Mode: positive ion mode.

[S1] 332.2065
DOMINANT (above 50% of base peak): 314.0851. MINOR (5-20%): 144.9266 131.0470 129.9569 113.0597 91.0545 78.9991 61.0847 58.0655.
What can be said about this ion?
Best ion formula, uncertain: C16H30NO6+. This spectrum alone may not be enough to confirm it. RT = 4.2 min

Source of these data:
Organism or sample type: Mus musculus
Acquired on: Q Exactive
Sample: time: 12 days post infection; health: healthy; material: cecum tissue; treatment: uninfected control; method: reverse phase C8, positive ESI, Q Exactive Plus, ddMS2
Project: Mice GIMap Large-Intestine Positive
Accession: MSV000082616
